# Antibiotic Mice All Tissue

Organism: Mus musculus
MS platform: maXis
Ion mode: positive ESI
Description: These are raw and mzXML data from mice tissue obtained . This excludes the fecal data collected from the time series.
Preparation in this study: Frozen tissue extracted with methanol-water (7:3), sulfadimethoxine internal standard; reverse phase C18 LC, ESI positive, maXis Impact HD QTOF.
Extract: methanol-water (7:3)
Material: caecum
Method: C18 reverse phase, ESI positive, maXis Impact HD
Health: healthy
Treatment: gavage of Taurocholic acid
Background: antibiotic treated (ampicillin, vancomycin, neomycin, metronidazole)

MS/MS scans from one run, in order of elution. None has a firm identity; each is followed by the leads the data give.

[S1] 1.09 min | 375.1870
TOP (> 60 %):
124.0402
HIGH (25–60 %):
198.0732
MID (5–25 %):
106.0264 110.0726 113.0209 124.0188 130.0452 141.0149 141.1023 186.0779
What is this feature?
Tentative composition C15H27N4O7+. This spectrum alone may not be enough to confirm it.
Annotated peaks: m/z 141.1023 C7H13N2O+ | m/z 124.0402 C6H6NO2+

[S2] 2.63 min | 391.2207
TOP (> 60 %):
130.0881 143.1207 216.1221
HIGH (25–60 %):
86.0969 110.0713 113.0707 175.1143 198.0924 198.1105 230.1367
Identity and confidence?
By mass alone: 113.0707 C5H9N2O+, 86.0969 C5H12N+.

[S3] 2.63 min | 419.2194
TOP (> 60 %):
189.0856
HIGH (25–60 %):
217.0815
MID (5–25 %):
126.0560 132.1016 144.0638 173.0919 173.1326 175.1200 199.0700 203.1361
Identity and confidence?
By mass alone: 173.1326 C13H17+.

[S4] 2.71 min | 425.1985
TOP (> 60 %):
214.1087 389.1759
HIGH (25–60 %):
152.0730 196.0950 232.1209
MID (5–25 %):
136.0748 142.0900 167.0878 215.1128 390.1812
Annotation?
Losses from the precursor: 2 H2O to 389.1759.

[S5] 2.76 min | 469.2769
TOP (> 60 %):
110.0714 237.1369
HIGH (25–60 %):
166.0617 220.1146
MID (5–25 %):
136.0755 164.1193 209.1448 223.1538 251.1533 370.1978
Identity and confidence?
Tentative composition C21H37N6O6+.
Annotated peaks: m/z 370.1978 C17H28N3O6+ (loss of C4H9N3) | m/z 251.1533 C17H19N2+ | m/z 237.1369 C16H17N2+ | m/z 166.0617 C7H8N3O2+ | m/z 164.1193 C11H16O+• | m/z 136.0755 C8H10NO+ | m/z 110.0714 C5H8N3+

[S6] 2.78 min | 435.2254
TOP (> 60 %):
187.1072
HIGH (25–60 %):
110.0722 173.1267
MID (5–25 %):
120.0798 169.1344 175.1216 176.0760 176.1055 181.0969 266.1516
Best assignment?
By mass alone: 169.1344 C9H17N2O+.

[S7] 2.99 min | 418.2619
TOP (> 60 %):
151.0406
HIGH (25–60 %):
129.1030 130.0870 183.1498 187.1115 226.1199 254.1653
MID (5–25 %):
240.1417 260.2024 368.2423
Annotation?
By mass alone: 130.0870 C6H12NO2+, 129.1030 C6H13N2O+.

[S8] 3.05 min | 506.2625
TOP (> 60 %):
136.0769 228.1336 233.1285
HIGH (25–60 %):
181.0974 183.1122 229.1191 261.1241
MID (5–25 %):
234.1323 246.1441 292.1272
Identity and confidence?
Likely formula C24H35N5O7 ([M+H]+, ion C24H36N5O7+). Class: Polypeptides.
Annotated peaks: m/z 292.1272 C14H18N3O4+ | m/z 261.1241 C14H17N2O3+ | m/z 246.1441 C10H20N3O4+ | m/z 233.1285 C13H17N2O2+ | m/z 229.1191 C10H17N2O4+ | m/z 228.1336 C10H18N3O3+ | m/z 183.1122 C9H15N2O2+ | m/z 181.0974 C9H13N2O2+
Possible structures for C24H35N5O7 [M+H]+ (probability): CC(C)C(NC(=O)C(CCC(N)=O)NC(=O)C(Cc1ccc(O)cc1)NC(=O)C1CCCN1)C(=O)O (in silico) (0.23) | none of these (0.77)

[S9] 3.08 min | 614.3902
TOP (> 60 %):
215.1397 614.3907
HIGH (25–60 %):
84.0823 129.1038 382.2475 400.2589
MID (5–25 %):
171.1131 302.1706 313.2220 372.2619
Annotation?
Tentative composition C28H52N7O8+.
Annotated peaks: m/z 614.3907 precursor | m/z 313.2220 C15H29N4O3+ | m/z 215.1397 C10H19N2O3+ | m/z 171.1131 C8H15N2O2+

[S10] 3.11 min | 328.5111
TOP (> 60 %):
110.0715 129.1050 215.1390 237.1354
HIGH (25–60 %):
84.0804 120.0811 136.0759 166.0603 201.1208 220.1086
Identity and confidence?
By mass alone: 120.0811 C8H10N+, 84.0804 C5H10N+.

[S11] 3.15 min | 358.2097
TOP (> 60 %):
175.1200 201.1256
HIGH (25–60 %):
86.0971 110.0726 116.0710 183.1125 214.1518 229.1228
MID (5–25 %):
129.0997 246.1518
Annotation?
By mass alone: 116.0710 C5H10NO2+, 86.0971 C5H12N+.

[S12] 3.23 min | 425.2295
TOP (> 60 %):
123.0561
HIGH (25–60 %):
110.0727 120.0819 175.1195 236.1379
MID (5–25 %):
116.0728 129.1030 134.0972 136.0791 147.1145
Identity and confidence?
By mass alone: 134.0972 C9H12N+, 129.1030 C6H13N2O+.

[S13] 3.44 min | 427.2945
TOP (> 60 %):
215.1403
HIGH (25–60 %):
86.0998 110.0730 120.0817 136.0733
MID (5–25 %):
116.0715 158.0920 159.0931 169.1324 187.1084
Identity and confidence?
By mass alone: 120.0817 C8H10N+, 116.0715 C5H10NO2+.

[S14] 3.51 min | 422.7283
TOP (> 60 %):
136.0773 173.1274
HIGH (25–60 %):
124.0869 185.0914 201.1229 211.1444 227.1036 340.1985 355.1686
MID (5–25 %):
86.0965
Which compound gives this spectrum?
By mass alone: 86.0965 C5H12N+.

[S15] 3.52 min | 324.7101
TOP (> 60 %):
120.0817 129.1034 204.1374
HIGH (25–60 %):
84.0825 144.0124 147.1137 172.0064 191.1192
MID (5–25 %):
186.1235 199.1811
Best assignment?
By mass alone: 120.0817 C8H10N+.
